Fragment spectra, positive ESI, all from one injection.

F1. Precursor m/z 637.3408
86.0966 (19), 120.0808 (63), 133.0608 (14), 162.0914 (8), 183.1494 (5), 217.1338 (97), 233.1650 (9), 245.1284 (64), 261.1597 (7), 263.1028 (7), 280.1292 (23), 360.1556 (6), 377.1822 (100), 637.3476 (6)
Fragments with one fitting formula: 120.0808 C8H10N+, 86.0966 C5H12N+. Commonly read as 120.0808 (phenylalanine immonium), 86.0966 (leucine or isoleucine immonium), though other structures fit. Formula: undetermined. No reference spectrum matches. Retention time: 2.9 min.

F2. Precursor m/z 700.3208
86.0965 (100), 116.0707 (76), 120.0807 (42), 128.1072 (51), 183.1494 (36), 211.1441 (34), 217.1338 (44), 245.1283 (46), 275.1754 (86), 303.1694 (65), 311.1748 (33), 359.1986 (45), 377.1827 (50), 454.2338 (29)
Fragments with one fitting formula: 120.0807 C8H10N+, 116.0707 C5H10NO2+, 86.0965 C5H12N+. Commonly read as 120.0807 (phenylalanine immonium), 86.0965 (leucine or isoleucine immonium), though other structures fit. Formula: undetermined. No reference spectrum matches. Retention time: 2.9 min.

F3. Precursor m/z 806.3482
145.0284 (21, C9H5O2+), 147.0442 (25, C9H7O2+), 177.0548 (100, C10H9O3+), 204.1023 (12, C12H14NO2+), 233.1286 (7, C13H17N2O2+), 234.1125 (53, C13H16NO3+), 251.1398 (5, C13H19N2O3+), 292.2016 (8, C16H26N3O2+), 304.2021 (6, C17H26N3O2+), 305.1847 (6, C17H25N2O3+), 322.2126 (9, C17H28N3O3+), 468.2502 (17, C26H34N3O5+), 660.3124 (18, C33H46N3O11+ (C9H6O2 lost)), 806.3492 (35, precursor)
Ion C42H52N3O13+, likely [M+H]+ of C42H51N3O13; structure open. This scan alone may not settle the call. Estimated probability 0.82. Retention time: 2.8 min.

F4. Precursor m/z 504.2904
86.0965 (52, C5H12N+), 116.0706 (30, C5H10NO2+), 128.1070 (31, C7H14NO+), 177.0546 (11, C10H9O3+), 199.1806 (5, C11H23N2O+), 212.1281 (9, C11H18NO3+), 230.1387 (7, C11H20NO4+), 241.1911 (28, C13H25N2O2+), 248.1493 (4), 263.1388 (100, C14H19N2O3+), 269.1855 (19, C14H25N2O3+), 277.1907 (5, C16H25N2O2+), 305.1852 (4), 325.2119 (8, C17H29N2O4+ (C6H13NO5 lost))
Ion C23H42N3O9+, likely [M+H]+ of C23H41N3O9; structure open. Estimated probability 0.79. Retention time: 2.8 min.

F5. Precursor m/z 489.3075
83.0492 (3), 86.0965 (39, C5H12N+), 116.0706 (14, C5H10NO2+), 120.0808 (32, C8H10N+), 183.1494 (3), 199.1804 (17, C11H23N2O+), 227.1756 (11, C12H23N2O2+), 229.1548 (100, C11H21N2O3+), 233.1649 (14, C14H21N2O+), 261.1594 (7, C15H21N2O2+), 263.1388 (90, C14H19N2O3+)
Ion formula probably C26H41N4O5+. Estimated probability 0.86. Retention time: 3.0 min.

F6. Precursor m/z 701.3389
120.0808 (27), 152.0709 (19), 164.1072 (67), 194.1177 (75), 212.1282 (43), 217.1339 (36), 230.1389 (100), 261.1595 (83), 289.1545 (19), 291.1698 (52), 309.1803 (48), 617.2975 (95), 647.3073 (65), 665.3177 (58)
Neutral losses: 2 H2O to 665.3177, 3 H2O to 647.3073. Fragments with one fitting formula: 152.0709 C8H10NO2+, 120.0808 C8H10N+. Commonly read as 120.0808 (phenylalanine immonium), though other structures fit. Tentative formulas, best first: C35H49N4O11+, score 0.14. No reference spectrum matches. Retention time: 2.7 min.

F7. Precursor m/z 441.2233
86.0965 (33, C5H12N+), 120.0808 (11, C8H10N+), 128.1070 (100, C7H14NO+), 164.1072 (6, C10H14NO+), 166.0863 (8, C9H12NO2+), 169.1337 (6, C9H17N2O+), 197.1283 (5, C10H17N2O2+), 208.0968 (6, C11H14NO3+), 211.1442 (6, C11H19N2O2+), 230.1388 (5, C11H20NO4+), 275.1755 (7, C16H23N2O2+ (C5H10O6 lost)), 279.1702 (10, C15H23N2O3+ (C6H10O5 lost)), 321.1809 (40, C17H25N2O4+ (C4H8O4 lost)), 357.1813 (14, C20H25N2O4+ (CH8O4 lost))
Ion C21H33N2O8+, likely [M+H]+ of C21H32N2O8; structure open. Likely class: Carboxylic acids and derivatives. Estimated probability 0.89. Retention time: 2.7 min.
Possible structures for C21H32N2O8 [M+H]+ (probability): CC(C)CC(NC1OC(CO)C(O)C(O)C1O)C(=O)NC(Cc1ccccc1)C(=O)O (in silico), p=0.11; other, p=0.89

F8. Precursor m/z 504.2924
86.0965 (100, C5H12N+), 116.0707 (68, C5H10NO2+), 120.0808 (31, C8H10N+), 128.1071 (86, C7H14NO+), 164.1073 (17, C10H14NO+), 177.0546 (41, C10H9O3+), 199.1799 (17, C11H23N2O+), 212.1281 (32, C11H18NO3+), 230.1390 (32, C11H20NO4+), 241.1912 (91, C13H25N2O2+), 248.1487 (18, C11H22NO5+), 263.1380 (27, C14H19N2O3+), 269.1860 (77, C14H25N2O3+), 325.2121 (19, C17H29N2O4+ (C6H13NO5 lost))
Ion C23H42N3O9+, likely [M+H]+ of C23H41N3O9; structure open. Estimated probability 0.78. Retention time: 2.9 min.

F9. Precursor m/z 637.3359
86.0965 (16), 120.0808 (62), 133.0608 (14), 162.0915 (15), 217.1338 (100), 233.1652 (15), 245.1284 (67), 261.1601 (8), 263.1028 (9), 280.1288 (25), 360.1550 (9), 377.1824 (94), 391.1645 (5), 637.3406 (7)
Fragments with one fitting formula: 120.0808 C8H10N+, 86.0965 C5H12N+. Commonly read as 120.0808 (phenylalanine immonium), 86.0965 (leucine or isoleucine immonium), though other structures fit. Formula: undetermined. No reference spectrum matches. Retention time: 2.9 min.

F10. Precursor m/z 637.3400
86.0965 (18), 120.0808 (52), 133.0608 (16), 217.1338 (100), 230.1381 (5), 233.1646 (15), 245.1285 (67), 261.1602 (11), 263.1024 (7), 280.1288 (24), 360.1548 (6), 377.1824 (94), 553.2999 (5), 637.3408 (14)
Fragments with one fitting formula: 120.0808 C8H10N+, 86.0965 C5H12N+. Commonly read as 120.0808 (phenylalanine immonium), 86.0965 (leucine or isoleucine immonium), though other structures fit. Formula: undetermined. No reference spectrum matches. Retention time: 2.9 min.

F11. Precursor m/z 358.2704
86.0965 (100, C5H12N+), 132.1019 (2), 177.0548 (2), 199.1806 (54, C11H23N2O+ (C7H13NO3 lost)), 227.1756 (21, C12H23N2O2+ (C6H13NO2 lost)), 245.1859 (8, C12H25N2O3+ (C6H11NO lost))
Ion C18H36N3O4+, likely [M+H]+ of C18H35N3O4; structure open. Estimated probability 0.99. Retention time: 2.7 min.
Possible structures for C18H35N3O4 [M+H]+ (probability): Leu-leu-leu, CC(C)CC(N)C(=O)NC(CC(C)C)C(=O)NC(CC(C)C)C(=O)O, p=0.15; Ile-Ile-Ile, CCC(C)C(N)C(=O)NC(C(=O)NC(C(=O)O)C(C)CC)C(C)CC, p=0.04; other, p=0.81

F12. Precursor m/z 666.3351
179.0814 (19, C9H11N2O2+), 192.0654 (16, C10H10NO3+), 197.1283 (14, C10H17N2O2+), 209.0922 (11, C10H13N2O3+), 220.0606 (13), 263.1387 (100, C14H19N2O3+), 275.1386 (12, C15H19N2O3+), 292.1650 (22, C15H22N3O3+), 320.1600 (19, C16H22N3O4+), 322.1758 (18, C16H24N3O4+), 340.1867 (33, C16H26N3O5+), 350.1711 (25, C17H24N3O5+), 368.1816 (26, C17H26N3O6+), 497.2389 (12, C25H37O10+ (C6H11N5O lost))
Ion formula probably C31H48N5O11+. This scan alone may not settle the call. Estimated probability 0.69. Retention time: 2.6 min.

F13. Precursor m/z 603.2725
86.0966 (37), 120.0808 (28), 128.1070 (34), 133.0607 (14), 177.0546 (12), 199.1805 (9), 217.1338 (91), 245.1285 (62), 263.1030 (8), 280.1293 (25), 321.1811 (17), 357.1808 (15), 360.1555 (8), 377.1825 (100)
Fragments with one fitting formula: 120.0808 C8H10N+, 86.0966 C5H12N+. Commonly read as 120.0808 (phenylalanine immonium), 86.0966 (leucine or isoleucine immonium), though other structures fit. Formula: undetermined. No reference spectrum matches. Retention time: 2.7 min.

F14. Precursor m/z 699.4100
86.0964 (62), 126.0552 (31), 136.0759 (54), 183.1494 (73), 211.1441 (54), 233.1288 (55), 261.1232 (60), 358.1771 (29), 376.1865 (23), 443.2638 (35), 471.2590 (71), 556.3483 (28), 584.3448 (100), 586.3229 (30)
Fragments with one fitting formula: 136.0759 C8H10NO+, 126.0552 C6H8NO2+, 86.0964 C5H12N+. Commonly read as 136.0759 (tyrosine immonium), 86.0964 (leucine or isoleucine immonium), though other structures fit. Formula: undetermined. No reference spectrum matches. Retention time: 2.9 min.

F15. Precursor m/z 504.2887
83.0604 (5, C4H7N2+), 84.0445 (6, C4H6NO+), 86.0965 (5, C5H12N+), 120.0807 (4), 129.0658 (8, C5H9N2O2+), 141.0658 (6, C6H9N2O2+), 169.1335 (5, C9H17N2O+), 196.1445 (24, C10H18N3O+), 197.1284 (20, C10H17N2O2+), 214.1550 (22, C10H20N3O2+), 224.1394 (12, C11H18N3O2+), 242.1498 (6, C11H20N3O3+), 263.1387 (100, C14H19N2O3+), 486.2710 (3)
Ion formula probably C23H42N3O9+. This scan alone may not settle the call. Estimated probability 0.73. Retention time: 2.7 min.

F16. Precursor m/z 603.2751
85.0285 (8, C4H5O2+), 86.0965 (6, C5H12N+), 105.0699 (6, C8H9+), 120.0808 (78, C8H10N+), 134.0964 (13, C9H12N+), 144.0809 (11, C10H10N+), 162.0914 (100, C10H12NO+), 198.0914 (12, C13H12NO+), 210.1123 (10, C11H16NO3+), 279.1700 (27, C15H23N2O3+), 321.1808 (57, C17H25N2O4+), 357.1811 (48), 387.1915 (6), 405.2023 (8, C21H29N2O6+ (C6H14O7 lost))
Ion formula probably C27H43N2O13+. Estimated probability 0.59. Retention time: 2.9 min.

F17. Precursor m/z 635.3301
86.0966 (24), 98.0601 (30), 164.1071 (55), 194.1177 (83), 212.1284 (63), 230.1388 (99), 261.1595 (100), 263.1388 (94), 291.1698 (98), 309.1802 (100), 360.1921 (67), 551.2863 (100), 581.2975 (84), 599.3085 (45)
Neutral losses: 2 H2O to 599.3085, 3 H2O to 581.2975. Fragments with one fitting formula: 86.0966 C5H12N+. Commonly read as 86.0966 (leucine or isoleucine immonium), though other structures fit. Formula: undetermined. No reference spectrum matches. Retention time: 2.6 min.

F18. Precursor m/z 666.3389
86.0965 (84, C5H12N+), 116.0706 (95, C5H10NO2+), 128.1070 (71, C7H14NO+), 164.1069 (23, C10H14NO+), 199.1806 (17, C11H23N2O+), 212.1282 (52, C11H18NO3+), 241.1911 (74, C13H25N2O2+), 244.1293 (33, C10H18N3O4+), 263.1389 (100, C14H19N2O3+), 269.1856 (60, C14H25N2O3+), 277.1906 (38, C16H25N2O2+), 305.1853 (30, C17H25N2O3+), 325.2122 (51, C17H29N2O4+), 420.2491 (24, C22H34N3O5+)
Ion C31H48N5O11+, likely [M+H]+ of C31H47N5O11; structure open. This scan alone may not settle the call. Estimated probability 0.72. Retention time: 2.8 min.

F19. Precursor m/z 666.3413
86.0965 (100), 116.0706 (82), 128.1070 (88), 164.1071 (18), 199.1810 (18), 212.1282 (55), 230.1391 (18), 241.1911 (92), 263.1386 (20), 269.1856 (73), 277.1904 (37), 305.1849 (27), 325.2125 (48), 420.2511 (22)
Fragments with one fitting formula: 116.0706 C5H10NO2+, 86.0965 C5H12N+. Commonly read as 86.0965 (leucine or isoleucine immonium), though other structures fit. Formula: undetermined. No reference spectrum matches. Retention time: 2.8 min.

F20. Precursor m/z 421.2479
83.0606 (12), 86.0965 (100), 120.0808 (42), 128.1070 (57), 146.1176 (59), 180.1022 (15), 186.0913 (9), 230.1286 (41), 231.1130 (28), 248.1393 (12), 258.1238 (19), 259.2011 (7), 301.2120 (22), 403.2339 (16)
Fragments with one fitting formula: 120.0808 C8H10N+, 86.0965 C5H12N+, 83.0606 C4H7N2+. Commonly read as 120.0808 (phenylalanine immonium), 86.0965 (leucine or isoleucine immonium), though other structures fit. Formula: undetermined. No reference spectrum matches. Retention time: 2.9 min.

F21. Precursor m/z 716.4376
86.0966 (21, C5H12N+), 120.0807 (14, C8H10N+), 130.0502 (15, C5H8NO3+), 147.0764 (41, C5H11N2O3+), 199.1801 (9, C11H23N2O+), 217.1337 (85, C13H17N2O+), 229.1547 (9, C11H21N2O3+), 245.1285 (100, C14H17N2O2+), 246.1449 (39), 344.1970 (41, C19H26N3O3+), 457.2789 (8), 490.2660 (91, C24H36N5O6+), 570.3672 (11, C31H48N5O5+ (C5H10N2O3 lost)), 662.4066 (7, C36H52N7O5+ (3 H2O lost))
Ion C36H58N7O8+, likely [M+H]+ of C36H57N7O8; structure open. Likely class: Polypeptides. Estimated probability 0.88. Retention time: 3.0 min.

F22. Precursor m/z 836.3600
86.0966 (4), 145.0285 (25, C9H5O2+), 177.0547 (100, C10H9O3+), 207.0649 (4), 217.1335 (3), 229.1552 (18, C11H21N2O3+), 233.1276 (7, C13H17N2O2+), 234.1126 (50, C13H16NO3+), 251.1388 (14, C13H19N2O3+), 305.1842 (7), 322.2136 (17, C17H28N3O3+), 498.2615 (15), 660.3141 (18), 836.3591 (22, precursor)
Ion C43H54N3O14+, likely [M+H]+ of C43H53N3O14; structure open. Estimated probability 0.78. Retention time: 2.9 min.

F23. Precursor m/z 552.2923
86.0965 (48, C5H12N+), 164.1070 (40, C10H14NO+), 183.1495 (56, C10H19N2O+), 194.1179 (38, C11H16NO2+), 211.1442 (58, C11H19N2O2+), 212.1283 (37, C11H18NO3+), 229.1544 (38, C11H21N2O3+), 230.1387 (89, C11H20NO4+), 261.1599 (44, C15H21N2O2+), 277.1544 (38, C15H21N2O3+), 309.1800 (41, C16H25N2O4+), 468.2492 (100, C26H34N3O5+ (CH8O4 lost)), 498.2608 (34, C27H36N3O6+ (3 H2O lost)), 516.2704 (79, C27H38N3O7+ (2 H2O lost))
Ion formula probably C27H42N3O9+. Estimated probability 0.52. Retention time: 3.0 min.

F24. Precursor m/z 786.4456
86.0966 (40, C5H12N+), 98.0601 (19, C5H8NO+), 136.0758 (50, C8H10NO+), 183.1494 (56, C10H19N2O+), 203.1022 (22, C8H15N2O4+), 211.1443 (39, C11H19N2O2+), 233.1287 (39, C13H17N2O2+), 261.1233 (42, C14H17N2O3+), 358.1759 (39), 374.2089 (17), 443.2660 (39), 471.2607 (61), 556.3486 (26), 584.3450 (100)
Ion formula probably C39H60N7O10+. Estimated probability 0.58. Retention time: 2.7 min.

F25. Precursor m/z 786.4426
86.0965 (30, C5H12N+), 126.0549 (19, C6H8NO2+), 136.0757 (51, C8H10NO+), 183.1493 (50, C10H19N2O+), 203.1027 (26, C8H15N2O4+), 211.1442 (40, C11H19N2O2+), 233.1285 (44, C13H17N2O2+), 261.1232 (44, C14H17N2O3+), 358.1764 (46), 443.2654 (38), 471.2604 (63), 556.3495 (32), 584.3447 (100), 786.4404 (23, precursor)
Ion formula probably C39H60N7O10+. Estimated probability 0.58. Retention time: 2.6 min.

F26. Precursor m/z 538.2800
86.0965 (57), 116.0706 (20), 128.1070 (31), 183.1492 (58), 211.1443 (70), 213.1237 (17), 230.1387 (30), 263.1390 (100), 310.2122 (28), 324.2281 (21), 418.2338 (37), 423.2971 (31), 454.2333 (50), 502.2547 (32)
Fragments with one fitting formula: 116.0706 C5H10NO2+, 86.0965 C5H12N+. Commonly read as 86.0965 (leucine or isoleucine immonium), though other structures fit. Formula: undetermined. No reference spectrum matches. Retention time: 2.7 min.

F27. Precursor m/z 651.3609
164.1071 (33, C10H14NO+), 194.1176 (39, C11H16NO2+), 212.1284 (56, C11H18NO3+), 229.1549 (84, C11H21N2O3+), 230.1388 (100, C11H20NO4+), 263.1389 (92, C14H19N2O3+), 264.1228 (44, C14H18NO4+), 277.1907 (46, C16H25N2O2+), 307.2011 (52, C17H27N2O3+), 311.1749 (48, C19H23N2O2+), 325.2117 (30, C17H29N2O4+), 335.1965 (38, C18H27N2O4+), 341.1862 (45, C20H25N2O3+), 359.1971 (30, C20H27N2O4+)
Ion C32H51N4O10+, likely [M+H]+ of C32H50N4O10; structure open. This scan alone may not settle the call. Estimated probability 0.71. Retention time: 2.9 min.

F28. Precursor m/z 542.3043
86.0966 (3, C5H12N+), 143.0315 (1), 229.1545 (1), 267.1676 (7, C12H24N2NaO3+), 293.1470 (3, C13H22N2NaO4+), 321.1782 (28, C15H26N2NaO4+), 335.1940 (2, C16H28N2NaO4+), 363.2250 (3, C18H32N2NaO4+ (C6H13NO5 lost)), 380.2522 (29, C18H35N3NaO4+ (C6H10O5 lost)), 392.2523 (6), 422.2626 (34), 452.2727 (1), 506.2842 (5), 542.3046 (100, precursor)
Ion C24H45N3NaO9+, likely [M+Na]+ of C24H45N3O9; structure open. Estimated probability 0.71. Retention time: 2.9 min.

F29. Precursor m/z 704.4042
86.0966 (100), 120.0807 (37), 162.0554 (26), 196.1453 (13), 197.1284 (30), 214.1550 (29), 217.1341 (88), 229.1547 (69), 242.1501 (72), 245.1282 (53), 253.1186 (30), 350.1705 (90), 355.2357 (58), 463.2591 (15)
Fragments with one fitting formula: 120.0807 C8H10N+, 86.0966 C5H12N+. Commonly read as 120.0807 (phenylalanine immonium), 86.0966 (leucine or isoleucine immonium), though other structures fit. Formula: undetermined. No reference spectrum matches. Retention time: 3.0 min.

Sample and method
Organism: Zea mays
Instrument: Q-Exactive
Preparation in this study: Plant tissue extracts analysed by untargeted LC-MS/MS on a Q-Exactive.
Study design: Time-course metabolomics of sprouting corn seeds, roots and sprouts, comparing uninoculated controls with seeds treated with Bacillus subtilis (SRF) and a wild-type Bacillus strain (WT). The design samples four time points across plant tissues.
Treatment: uninoculated control
Time: time point T4
Material: seed
Data set: Corn Time Laps II
MassIVE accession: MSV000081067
